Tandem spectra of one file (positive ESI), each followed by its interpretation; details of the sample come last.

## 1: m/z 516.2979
462.2649 (999, C26H40NO4S+ loss of 3 H2O), 480.2781 (782, C26H42NO5S+ loss of 2 H2O), 514.2739 (451), 477.2487 (372), 126.0234 (365, C2H8NO3S+), 481.2759 (341), 478.2647 (334), 496.2736 (320), 185.1361 (300, C11H21S+), 213.1630 (296, C16H21+)
-> Ion formula probably C26H46NO7S+. Class: Steroids and steroid derivatives. Observed at 257 s.
Chance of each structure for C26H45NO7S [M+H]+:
  0.08 CC(CCC(=O)NCCS(=O)(=O)O)C1CCC2C3(O)CCC4CC(O)CCC4(C)C3CC(O)C12C
  0.04 taurohyocholic acid, CC(CCC(=O)NCCS(=O)(=O)O)C1CCC2C3C(O)C(O)C4CC(O)CCC4(C)C3CCC12C
  0.03 CC(CCC(=O)NCCS(=O)(=O)O)C1CCC2C3CC(O)C4CC(O)CCC4(C)C3CC(O)C12C
  0.85 something else

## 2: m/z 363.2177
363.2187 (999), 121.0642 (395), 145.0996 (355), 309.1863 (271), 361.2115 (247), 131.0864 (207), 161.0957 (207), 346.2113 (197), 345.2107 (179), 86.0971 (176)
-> Mass differences fit 3 H2O to 309.1863. Small ions: 86.0971 C5H12N+. Commonly read as 86.0971 (leucine or isoleucine immonium), though other structures fit. No formula scored well. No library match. Observed at 258 s.

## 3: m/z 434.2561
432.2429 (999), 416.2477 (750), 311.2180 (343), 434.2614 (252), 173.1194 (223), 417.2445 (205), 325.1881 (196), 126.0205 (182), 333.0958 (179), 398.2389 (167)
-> Mass differences fit H2O to 416.2477. No formula scored well. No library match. Observed at 258 s.

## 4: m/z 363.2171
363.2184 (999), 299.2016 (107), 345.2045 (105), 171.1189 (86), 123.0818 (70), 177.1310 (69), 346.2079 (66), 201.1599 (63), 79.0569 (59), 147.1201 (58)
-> Composition C21H31O5+; not identified further. Observed at 259 s.

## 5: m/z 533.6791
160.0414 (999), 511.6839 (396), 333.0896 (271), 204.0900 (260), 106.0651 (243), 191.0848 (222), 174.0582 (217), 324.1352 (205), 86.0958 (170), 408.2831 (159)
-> Small ions: 86.0958 C5H12N+. Commonly read as 86.0958 (leucine or isoleucine immonium), though other structures fit. No formula scored well. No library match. Observed at 259 s.

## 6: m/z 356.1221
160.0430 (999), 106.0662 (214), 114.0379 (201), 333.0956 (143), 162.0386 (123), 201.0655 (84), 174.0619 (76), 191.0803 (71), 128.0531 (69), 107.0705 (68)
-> Formula candidates: C16H20F2N3O2S+ 0.27. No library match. Observed at 259 s.

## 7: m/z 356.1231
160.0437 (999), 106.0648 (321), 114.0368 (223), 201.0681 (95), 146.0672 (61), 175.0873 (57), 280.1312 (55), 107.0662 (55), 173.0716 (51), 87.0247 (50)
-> Formula candidates: C16H20F2N3O2S+ 0.27. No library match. Observed at 260 s.

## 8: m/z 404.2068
130.0493 (999, C5H8NO3+), 404.2094 (317, precursor), 402.2810 (314), 163.1087 (269), 187.1466 (245, C14H19+), 308.1665 (235, C17H26NO2S+ loss of C2H8O4), 320.2801 (232), 136.0836 (199), 386.1923 (190), 223.1638 (181)
-> Ion formula probably C19H34NO6S+. A better scan would help confirm this. Observed at 260 s.

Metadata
Source: Mus musculus
Mass spectrometer: maXis
Study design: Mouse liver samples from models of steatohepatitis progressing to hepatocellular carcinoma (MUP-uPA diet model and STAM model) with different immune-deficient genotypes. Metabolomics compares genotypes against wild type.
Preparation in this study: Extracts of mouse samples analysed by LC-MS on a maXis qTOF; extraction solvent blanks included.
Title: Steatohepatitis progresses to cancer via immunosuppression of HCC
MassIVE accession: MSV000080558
